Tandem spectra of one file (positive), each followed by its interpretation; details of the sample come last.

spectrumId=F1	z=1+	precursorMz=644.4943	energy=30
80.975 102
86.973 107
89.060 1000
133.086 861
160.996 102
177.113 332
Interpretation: Likely formula C32H66O11 ([M+NH4]+, ion C32H70NO11+). Likely class: Organooxygen compounds. (p = 0.86). Retention 22.0 min.
Assigned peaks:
- 89.060: C4H9O2+
- 133.086: C6H13O3+
Chance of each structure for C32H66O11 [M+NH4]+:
- CCCCCCCCCCCCOCCOCCOCCOCCOCCOCCOCCOCCOCCOCCO 0.37
- CC(C)CC(C)CC(CC(C)C)OCCOCCOCCOCCOCCOCCOCCOCCOCCOCCO 0.06
- CCCCCCCCCCC(C)OCCOCCOCCOCCOCCOCCOCCOCCOCCOCCO (in silico) 0.04
- other 0.53

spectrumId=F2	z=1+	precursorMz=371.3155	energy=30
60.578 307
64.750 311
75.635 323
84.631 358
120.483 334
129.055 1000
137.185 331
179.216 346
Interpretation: Ion formula C22H43O4+; adduct and structure open. This scan alone may not settle the call. Some main peaks are unassigned, so the spectrum may be mixed. Retention 22.0 min.

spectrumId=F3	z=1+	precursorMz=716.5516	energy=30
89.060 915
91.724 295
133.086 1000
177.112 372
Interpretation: [M+NH4]+ of C36H74O12; a weak lead is CCCCCCCCCCCCCCOCCOCCOCCOCCOCCOCCOCCOCCOCCOCCOCCO or something close to it. Likely class: Organooxygen compounds. (p = 0.53). Retention 22.0 min.
Assigned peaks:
- 89.060: C4H9O2+
- 133.086: C6H13O3+
- 177.112: C8H17O4+
Chance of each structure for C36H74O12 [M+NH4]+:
- CCCCCCCCCCCCCCOCCOCCOCCOCCOCCOCCOCCOCCOCCOCCOCCO 0.53
- other 0.47

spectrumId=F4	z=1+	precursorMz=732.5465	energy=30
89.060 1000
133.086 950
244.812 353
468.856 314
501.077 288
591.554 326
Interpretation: [M+NH4]+ of C36H74O13; a weak lead is CCCCCCCCCCCCOCCOCCOCCOCCOCCOCCOCCOCCOCCOCCOCCOCCO or something close to it. Likely class: Organooxygen compounds. (p = 0.50). Retention 22.0 min.
Assigned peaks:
- 89.060: C4H9O2+
- 133.086: C6H13O3+
Chance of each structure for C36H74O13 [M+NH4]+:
- CCCCCCCCCCCCOCCOCCOCCOCCOCCOCCOCCOCCOCCOCCOCCOCCO 0.23
- other 0.77

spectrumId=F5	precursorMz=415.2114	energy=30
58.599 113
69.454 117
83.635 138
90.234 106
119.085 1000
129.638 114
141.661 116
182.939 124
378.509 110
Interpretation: Ion formula probably C24H31O6+. This scan alone may not settle the call. (p = 0.83). Retention 22.0 min.
Assigned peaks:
- 119.085: C9H11+
Chance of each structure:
- Schizandrin, COc1cc2c(c(OC)c1OC)-c1c(cc(OC)c(OC)c1OC)CC(C)(O)C(C)C2 as [M+H-H2O]+ 0.27
- Dimethyldibenzylidene sorbitol, Cc1ccc(C2OC3COC(c4ccc(C)c(C)c4)OC3C(C(O)CO)O2)cc1C as [M+H]+ 0.03
- other 0.70

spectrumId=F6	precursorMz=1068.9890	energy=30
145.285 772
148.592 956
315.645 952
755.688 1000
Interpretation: Ion formula probably C69H130NO6+. This scan alone may not settle the call. Some main peaks are unassigned, so the spectrum may be mixed. Retention 22.0 min.

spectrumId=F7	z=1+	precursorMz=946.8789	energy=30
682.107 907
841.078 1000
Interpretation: Ion formula probably C60H116NO6+. This scan alone may not settle the call. Some main peaks are unassigned, so the spectrum may be mixed. The spectrum may be mixed. Retention 22.0 min.

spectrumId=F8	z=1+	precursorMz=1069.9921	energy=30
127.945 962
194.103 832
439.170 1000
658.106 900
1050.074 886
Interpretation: Ion formula probably C69H130NO6+. What was isolated is the M+1 isotope of that ion. Retention 22.0 min.

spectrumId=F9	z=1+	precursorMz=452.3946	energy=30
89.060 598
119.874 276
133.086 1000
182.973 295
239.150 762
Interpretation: Likely formula C24H50O6 ([M+NH4]+, ion C24H54NO6+). (p = 0.72). Retention 22.0 min.
Chance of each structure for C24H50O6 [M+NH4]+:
- CCCCCCCCCCCCCCOCCOCCOCCOCCOCCO 0.26
- other 0.74

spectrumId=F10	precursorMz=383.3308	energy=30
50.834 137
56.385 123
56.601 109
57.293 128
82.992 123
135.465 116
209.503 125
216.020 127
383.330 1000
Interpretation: Ion formula probably C27H43O+. This scan alone may not settle the call. Retention 22.0 min.

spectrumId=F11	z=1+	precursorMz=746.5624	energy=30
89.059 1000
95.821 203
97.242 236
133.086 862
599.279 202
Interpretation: Likely formula C37H76O13 ([M+NH4]+, ion C37H80NO13+). (p = 0.72). Retention 22.0 min.
Assigned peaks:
- 89.059: C4H9O2+
- 133.086: C6H13O3+
Chance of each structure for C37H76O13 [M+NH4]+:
- CCCCCCCCCCCCCOCCOCCOCCOCCOCCOCCOCCOCCOCCOCCOCCOCCO 0.17
- other 0.83

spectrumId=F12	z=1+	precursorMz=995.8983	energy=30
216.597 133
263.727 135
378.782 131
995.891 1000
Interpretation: Ion formula C63H120NaO6+; adduct and structure open. Another ion of the same compound would help confirm this. Retention 22.0 min.

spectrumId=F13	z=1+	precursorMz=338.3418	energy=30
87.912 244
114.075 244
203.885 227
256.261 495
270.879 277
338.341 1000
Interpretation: Ion formula probably C22H44NO+. This scan alone may not settle the call. Retention 22.0 min.

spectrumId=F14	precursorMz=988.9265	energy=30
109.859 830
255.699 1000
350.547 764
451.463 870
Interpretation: Ion formula probably C63H122NO6+. This scan alone may not settle the call. Some main peaks are unassigned, so the spectrum may be mixed. Retention 22.0 min.

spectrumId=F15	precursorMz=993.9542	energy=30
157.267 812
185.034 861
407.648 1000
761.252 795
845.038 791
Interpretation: Ion formula probably C62H125N2O6+. Another ion of the same compound would help confirm this. Some main peaks are unassigned, so the spectrum may be mixed. Retention 22.0 min.

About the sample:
Sample origin: Caenorhabditis elegans
MS platform: Thermo Orbitrap ID-X Tribrid
Genotype: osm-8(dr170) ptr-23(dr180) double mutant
Medium: NGM plates with OP50, 51 mM NaCl
Time: day 1 adult
Method: positive mode lipidomics, C18
Material: whole worms (day 1 adults)
This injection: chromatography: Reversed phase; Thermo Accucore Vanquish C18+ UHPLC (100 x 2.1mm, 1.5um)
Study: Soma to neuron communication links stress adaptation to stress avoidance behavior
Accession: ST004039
